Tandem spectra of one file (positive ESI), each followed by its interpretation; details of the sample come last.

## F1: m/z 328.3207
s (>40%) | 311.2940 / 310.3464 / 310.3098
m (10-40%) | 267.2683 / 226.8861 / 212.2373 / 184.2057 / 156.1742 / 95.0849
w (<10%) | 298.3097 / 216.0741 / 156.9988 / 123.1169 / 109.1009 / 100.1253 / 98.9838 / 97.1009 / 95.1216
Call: [M+H]+ of C20H41NO2; a weak lead is NAE 18:0, CCCCCCCCCCCCCCCCCC(=O)NCCO or something close to it. Retention time: 28.5 min.
Chance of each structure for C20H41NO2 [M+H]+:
NAE 18:0, CCCCCCCCCCCCCCCCCC(=O)NCCO 0.33
other 0.67
Peaks:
m/z 95.0849 C7H11+
m/z 97.1009 C7H13+
m/z 109.1009 C8H13+
m/z 123.1169 C9H15+
m/z 156.1742 C10H22N+
m/z 184.2057 C12H26N+
m/z 212.2373 C14H30N+
m/z 267.2683 C18H35O+ loss of C2H7NO
m/z 298.3097 C19H40NO+ loss of CH2O
m/z 310.3098 C20H40NO+ loss of H2O
m/z 311.2940 C20H39O2+ loss of NH3

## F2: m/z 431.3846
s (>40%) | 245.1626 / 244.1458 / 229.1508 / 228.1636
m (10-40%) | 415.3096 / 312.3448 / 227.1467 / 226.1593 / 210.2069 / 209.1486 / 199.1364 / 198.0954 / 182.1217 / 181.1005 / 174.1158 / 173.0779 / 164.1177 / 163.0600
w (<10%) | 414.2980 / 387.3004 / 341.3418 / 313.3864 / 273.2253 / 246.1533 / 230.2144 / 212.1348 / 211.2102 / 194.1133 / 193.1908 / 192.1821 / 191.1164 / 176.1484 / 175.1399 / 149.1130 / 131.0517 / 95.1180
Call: Fragments with one fitting formula: 164.1177 C9H14N3+, 163.0600 C6H11O5+. No confident formula. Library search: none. Retention time: 27.6 min.

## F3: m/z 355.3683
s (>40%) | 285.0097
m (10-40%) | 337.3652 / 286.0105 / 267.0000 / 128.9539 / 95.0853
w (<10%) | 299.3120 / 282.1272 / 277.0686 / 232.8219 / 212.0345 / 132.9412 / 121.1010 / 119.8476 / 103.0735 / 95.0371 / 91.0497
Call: Likely siloxane background ion. Retention time: 30.0 min.

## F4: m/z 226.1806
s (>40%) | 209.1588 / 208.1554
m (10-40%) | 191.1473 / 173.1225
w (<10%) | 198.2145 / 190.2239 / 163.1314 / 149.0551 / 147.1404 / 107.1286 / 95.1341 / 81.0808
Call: Ion formula C13H24NO2+; adduct and structure open. This scan alone may not settle the call. Much of the strong signal is not assigned to this ion. Retention time: 27.6 min.

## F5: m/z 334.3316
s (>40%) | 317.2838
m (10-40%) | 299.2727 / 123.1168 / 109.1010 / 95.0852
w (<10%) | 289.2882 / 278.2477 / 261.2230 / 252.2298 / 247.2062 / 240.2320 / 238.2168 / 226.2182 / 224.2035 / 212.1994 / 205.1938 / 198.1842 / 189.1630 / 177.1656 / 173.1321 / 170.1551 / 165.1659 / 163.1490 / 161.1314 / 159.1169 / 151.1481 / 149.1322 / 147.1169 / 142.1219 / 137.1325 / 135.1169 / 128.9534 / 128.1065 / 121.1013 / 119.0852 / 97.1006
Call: Fragments with one fitting formula: 123.1168 C9H15+, 109.1010 C8H13+, 95.0852 C7H11+. No confident formula. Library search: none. Retention time: 28.3 min.

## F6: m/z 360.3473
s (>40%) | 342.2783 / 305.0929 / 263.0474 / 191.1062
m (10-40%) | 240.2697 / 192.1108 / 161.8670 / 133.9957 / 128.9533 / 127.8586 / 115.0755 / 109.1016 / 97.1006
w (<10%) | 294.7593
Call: Tentative composition C21H46NO3+. This scan alone may not settle the call. Retention time: 28.6 min.

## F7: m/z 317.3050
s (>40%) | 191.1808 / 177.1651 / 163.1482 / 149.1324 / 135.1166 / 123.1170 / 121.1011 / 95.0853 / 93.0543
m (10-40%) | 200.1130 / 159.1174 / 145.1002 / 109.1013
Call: Tentatively the lipid MG O-16:0 (C19H40O3, [M+H]+). Retention time: 28.2 min.
Peaks:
m/z 93.0543 C3H9O3+
m/z 95.0853 C7H11+
m/z 109.1013 C8H13+
m/z 121.1011 C9H13+
m/z 123.1170 C9H15+
m/z 135.1166 C10H15+
m/z 149.1324 C11H17+
m/z 163.1482 C12H19+

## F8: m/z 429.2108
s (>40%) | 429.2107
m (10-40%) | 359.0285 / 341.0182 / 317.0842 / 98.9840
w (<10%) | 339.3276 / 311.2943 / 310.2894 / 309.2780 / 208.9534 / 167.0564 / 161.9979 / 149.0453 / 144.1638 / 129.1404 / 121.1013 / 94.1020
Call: Likely siloxane background ion. Retention time: 30.3 min.

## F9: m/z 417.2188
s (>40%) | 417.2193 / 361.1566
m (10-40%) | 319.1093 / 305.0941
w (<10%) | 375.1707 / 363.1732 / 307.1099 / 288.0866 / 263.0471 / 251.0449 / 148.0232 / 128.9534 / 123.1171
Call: Neutral losses: C4H8 to 361.1566. Formula candidates: C24H34O4P+ (87% of fragment height). If right, neutral C24H33O4P, [M+H]+. Under C24H34O4P+: peaks explained: 363.1732 C20H28O4P+, 361.1566 C20H26O4P+, 319.1093 C17H20O4P+, 307.1099 C16H20O4P+, 305.0941 C16H18O4P+, 263.0471 C13H12O4P+. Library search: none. Retention time: 28.7 min.

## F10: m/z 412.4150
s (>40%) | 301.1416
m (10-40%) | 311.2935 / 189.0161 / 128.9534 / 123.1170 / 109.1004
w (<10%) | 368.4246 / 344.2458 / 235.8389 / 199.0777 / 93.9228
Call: Tentative composition C26H54NO2+. Retention time: 29.4 min.

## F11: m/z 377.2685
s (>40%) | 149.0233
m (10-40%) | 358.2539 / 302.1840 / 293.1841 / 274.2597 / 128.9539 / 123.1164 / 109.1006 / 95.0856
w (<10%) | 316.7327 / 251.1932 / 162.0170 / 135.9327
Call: Tentative composition C23H37O4+. This scan alone may not settle the call. Retention time: 28.5 min.
Peaks:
m/z 95.0856 C7H11+
m/z 109.1006 C8H13+
m/z 123.1164 C9H15+
m/z 149.0233 C8H5O3+

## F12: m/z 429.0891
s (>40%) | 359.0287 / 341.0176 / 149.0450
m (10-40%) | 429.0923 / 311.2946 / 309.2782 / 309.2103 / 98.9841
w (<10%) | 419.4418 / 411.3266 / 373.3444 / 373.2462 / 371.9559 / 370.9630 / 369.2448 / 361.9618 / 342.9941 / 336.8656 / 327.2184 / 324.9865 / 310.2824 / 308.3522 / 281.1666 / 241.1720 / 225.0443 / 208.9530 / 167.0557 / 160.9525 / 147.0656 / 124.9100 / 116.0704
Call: Likely siloxane background ion. Retention time: 28.6 min.

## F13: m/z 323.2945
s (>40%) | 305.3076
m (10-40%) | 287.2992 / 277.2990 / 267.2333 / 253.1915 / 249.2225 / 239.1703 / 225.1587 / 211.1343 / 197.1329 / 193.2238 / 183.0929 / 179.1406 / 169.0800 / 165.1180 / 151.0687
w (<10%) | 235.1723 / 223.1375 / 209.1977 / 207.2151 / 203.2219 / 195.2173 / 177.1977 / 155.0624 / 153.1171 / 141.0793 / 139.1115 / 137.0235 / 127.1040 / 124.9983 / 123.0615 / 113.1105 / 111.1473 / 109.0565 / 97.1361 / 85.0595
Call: Ion formula C21H39O2+; adduct and structure open. This scan alone may not settle the call. Much of the strong signal is not assigned to this ion. Retention time: 28.1 min.

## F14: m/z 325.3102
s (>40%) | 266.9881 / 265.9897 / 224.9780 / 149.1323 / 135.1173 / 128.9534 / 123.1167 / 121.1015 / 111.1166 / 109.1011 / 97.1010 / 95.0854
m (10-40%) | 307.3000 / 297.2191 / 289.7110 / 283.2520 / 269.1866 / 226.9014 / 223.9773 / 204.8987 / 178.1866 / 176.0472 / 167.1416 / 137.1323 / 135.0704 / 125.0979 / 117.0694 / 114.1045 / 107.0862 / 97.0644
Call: Tentative composition C21H41O2+. Retention time: 29.4 min.
Peaks:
m/z 95.0854 C7H11+
m/z 97.0644 C6H9O+
m/z 97.1010 C7H13+
m/z 107.0862 C8H11+
m/z 109.1011 C8H13+
m/z 111.1166 C8H15+
m/z 121.1015 C9H13+
m/z 123.1167 C9H15+
m/z 135.1173 C10H15+
m/z 137.1323 C10H17+
m/z 149.1323 C11H17+
m/z 307.3000 C21H39O+ loss of H2O

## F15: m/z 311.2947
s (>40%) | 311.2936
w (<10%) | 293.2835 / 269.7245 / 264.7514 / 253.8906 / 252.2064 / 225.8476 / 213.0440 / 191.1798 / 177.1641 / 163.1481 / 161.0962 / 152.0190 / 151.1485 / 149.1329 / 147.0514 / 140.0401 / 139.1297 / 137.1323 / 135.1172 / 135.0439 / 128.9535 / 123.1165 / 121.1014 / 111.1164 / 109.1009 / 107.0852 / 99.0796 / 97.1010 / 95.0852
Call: Ion C20H39O2+, likely [M+H]+ of C20H38O2; structure open. Retention time: 29.1 min.
Peaks:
m/z 95.0852 C7H11+
m/z 97.1010 C7H13+
m/z 99.0796 C6H11O+
m/z 107.0852 C8H11+
m/z 109.1009 C8H13+
m/z 111.1164 C8H15+
m/z 121.1014 C9H13+
m/z 123.1165 C9H15+
m/z 135.1172 C10H15+
m/z 137.1323 C10H17+
m/z 149.1329 C11H17+
m/z 151.1485 C11H19+
m/z 163.1481 C12H19+
m/z 293.2835 C20H37O+ loss of H2O
m/z 311.2936 precursor

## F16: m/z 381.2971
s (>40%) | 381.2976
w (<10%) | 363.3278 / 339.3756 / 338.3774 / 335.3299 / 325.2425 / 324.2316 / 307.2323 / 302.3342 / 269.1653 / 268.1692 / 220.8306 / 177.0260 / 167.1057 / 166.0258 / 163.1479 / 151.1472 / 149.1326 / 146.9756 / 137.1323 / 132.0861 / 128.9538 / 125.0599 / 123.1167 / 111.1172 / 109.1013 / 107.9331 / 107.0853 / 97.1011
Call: Tentative composition C21H42NaO4+. This scan alone may not settle the call. Retention time: 29.3 min.

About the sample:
Organism: Homo sapiens
Mass spectrometer: LTQ Orbitrap Velos
Study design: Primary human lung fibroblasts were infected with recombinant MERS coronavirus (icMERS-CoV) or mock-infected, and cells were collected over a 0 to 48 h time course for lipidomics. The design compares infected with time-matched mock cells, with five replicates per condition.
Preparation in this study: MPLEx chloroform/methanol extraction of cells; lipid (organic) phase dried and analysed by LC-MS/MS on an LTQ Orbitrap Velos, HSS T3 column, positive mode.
Sample: time: 36 h; treatment: icMERS-CoV infection; method: lipidomics LC-MS/MS, positive mode, HSS T3, LTQ Orbitrap Velos; material: primary lung fibroblasts
Title: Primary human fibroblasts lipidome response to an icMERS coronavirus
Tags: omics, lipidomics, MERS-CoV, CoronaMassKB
